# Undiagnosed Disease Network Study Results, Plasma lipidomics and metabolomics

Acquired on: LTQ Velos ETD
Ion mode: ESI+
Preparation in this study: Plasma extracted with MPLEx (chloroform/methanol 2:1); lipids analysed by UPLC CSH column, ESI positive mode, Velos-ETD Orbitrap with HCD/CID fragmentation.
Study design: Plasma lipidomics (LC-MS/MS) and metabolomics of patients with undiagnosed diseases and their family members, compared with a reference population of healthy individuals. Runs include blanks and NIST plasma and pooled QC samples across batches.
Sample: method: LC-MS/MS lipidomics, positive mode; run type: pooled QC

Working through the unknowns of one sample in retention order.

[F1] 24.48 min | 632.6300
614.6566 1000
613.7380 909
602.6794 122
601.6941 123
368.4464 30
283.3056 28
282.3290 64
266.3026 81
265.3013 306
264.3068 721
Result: Likely inorganic or metal-containing ion. Confidence 0.80.

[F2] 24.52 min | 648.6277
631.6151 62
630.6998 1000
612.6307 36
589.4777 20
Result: Composition C42H82NO3+; not identified further. A better scan would help confirm this. Much of the strong signal is not assigned to this ion.

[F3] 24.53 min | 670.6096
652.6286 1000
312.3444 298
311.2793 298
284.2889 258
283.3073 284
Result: Best ion formula, uncertain: C42H81NNaO3+. This ion alone may not settle the call.

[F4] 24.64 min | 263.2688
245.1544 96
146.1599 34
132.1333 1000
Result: Best ion formula, uncertain: C14H35N2O2+. A better scan would help confirm this.

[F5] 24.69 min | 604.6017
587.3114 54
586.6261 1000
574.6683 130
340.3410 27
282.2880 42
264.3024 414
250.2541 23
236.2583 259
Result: Composition C40H78NO2+; not identified further. A better scan would help confirm this. Much of the strong signal is not assigned to this ion.

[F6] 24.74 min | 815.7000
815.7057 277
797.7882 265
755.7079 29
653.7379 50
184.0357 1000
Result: Best ion formula, uncertain: C47H96N2O6P+.

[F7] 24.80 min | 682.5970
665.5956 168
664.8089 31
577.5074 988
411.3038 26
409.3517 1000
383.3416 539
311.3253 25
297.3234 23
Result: Composition C41H80NO6+; not identified further. A better scan would help confirm this.

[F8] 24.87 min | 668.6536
651.6511 58
650.6445 1000 C42H84NO3+
632.6345 209 C42H82NO2+
368.3888 171 C24H50NO+
318.3002 236 C18H40NO3+
312.2978 31
311.2946 449 C20H39O2+
300.2898 582 C18H38NO2+
284.2668 23
283.2631 434 C18H35O2+
282.2792 561 C18H36NO+
270.2794 20
265.2527 129 C18H33O+
264.2686 368 C18H34N+
252.2688 41 C17H34N+
109.1010 24
95.0853 32
Result: Likely the lipid Cer 42:0;O3 (C42H85NO4, [M+H]+). Confidence 0.75.

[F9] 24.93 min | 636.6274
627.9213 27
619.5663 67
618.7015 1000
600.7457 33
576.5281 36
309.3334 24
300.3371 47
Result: Composition C41H82NO3+; not identified further. A better scan would help confirm this. Much of the strong signal is not assigned to this ion.

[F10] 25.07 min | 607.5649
607.5662 1000 precursor
590.6234 12
496.2704 7
495.2663 16
340.3572 8
268.2993 22
268.2724 29
267.2685 170 C18H35O+
250.2615 8
249.2577 50 C18H33+
193.1952 13
179.1796 14 C13H23+
165.1639 20 C12H21+
151.1483 35 C11H19+
138.1360 9
137.1326 89 C10H17+
125.1325 26 C9H17+
124.1201 14
123.1168 172 C9H15+
112.1201 8
111.1168 113 C8H15+
110.1045 19
109.1011 259 C8H13+
99.0803 8
98.1043 11
97.1010 182 C7H13+
96.0886 20
95.0854 340 C7H11+
Result: Composition C39H75O4+; not identified further. Class: Glycerolipids. Confidence 1.00.

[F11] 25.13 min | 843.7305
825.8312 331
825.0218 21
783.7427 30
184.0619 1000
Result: Best ion formula, uncertain: C49H100N2O6P+. A better scan would help confirm this.

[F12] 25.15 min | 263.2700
146.1537 21
132.1381 1000 C7H18NO+
104.9921 52
Result: Best ion formula, uncertain: C14H35N2O2+. Confidence 0.74.

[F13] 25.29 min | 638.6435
620.6340 1000 C41H82NO2+
602.6242 69 C41H80NO+
354.3730 157 C23H48NO+
311.2944 326 C20H39O2+
302.3053 69 C18H40NO2+
284.2948 311 C18H38NO+
283.2631 313 C18H35O2+
270.2794 32
266.2841 152 C18H36N+
Result: Likely the lipid Cer 41:0;O2 (C41H83NO3, [M+H]+). Confidence 0.80.

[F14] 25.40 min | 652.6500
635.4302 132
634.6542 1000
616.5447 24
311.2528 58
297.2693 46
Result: Best ion formula, uncertain: C42H84NO3+. What was isolated is the M+2 isotope of that ion.

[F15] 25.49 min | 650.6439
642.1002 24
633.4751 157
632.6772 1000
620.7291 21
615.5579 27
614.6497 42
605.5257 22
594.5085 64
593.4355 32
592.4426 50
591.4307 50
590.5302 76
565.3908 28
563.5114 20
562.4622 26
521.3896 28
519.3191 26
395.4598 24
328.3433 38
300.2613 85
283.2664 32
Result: Composition C42H84NO3+; not identified further. A better scan would help confirm this.

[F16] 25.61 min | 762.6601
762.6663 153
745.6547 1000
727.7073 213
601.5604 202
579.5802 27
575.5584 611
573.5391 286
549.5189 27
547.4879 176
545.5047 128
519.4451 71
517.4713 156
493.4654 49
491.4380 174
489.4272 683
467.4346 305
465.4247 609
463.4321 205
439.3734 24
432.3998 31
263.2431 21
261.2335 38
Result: Best ion formula, uncertain: C47H88NO6+.

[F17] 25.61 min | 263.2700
146.1540 27
132.1382 1000 C7H18NO+
104.9921 39
Result: Best ion formula, uncertain: C14H35N2O2+. Confidence 0.74.

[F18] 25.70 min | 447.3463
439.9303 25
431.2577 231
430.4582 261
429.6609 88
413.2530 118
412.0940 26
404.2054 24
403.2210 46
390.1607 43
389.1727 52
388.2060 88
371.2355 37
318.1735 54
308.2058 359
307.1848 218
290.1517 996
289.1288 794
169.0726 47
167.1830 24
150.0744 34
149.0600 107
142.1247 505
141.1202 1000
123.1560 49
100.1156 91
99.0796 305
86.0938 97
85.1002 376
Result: Best ion formula, uncertain: C28H47O4+. Much of the strong signal is not assigned to this ion.

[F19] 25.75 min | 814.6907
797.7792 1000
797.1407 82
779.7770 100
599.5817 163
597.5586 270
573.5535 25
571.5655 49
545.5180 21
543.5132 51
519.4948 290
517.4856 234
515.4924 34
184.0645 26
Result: Best ion formula, uncertain: C51H92NO6+. Much of the strong signal is not assigned to this ion.
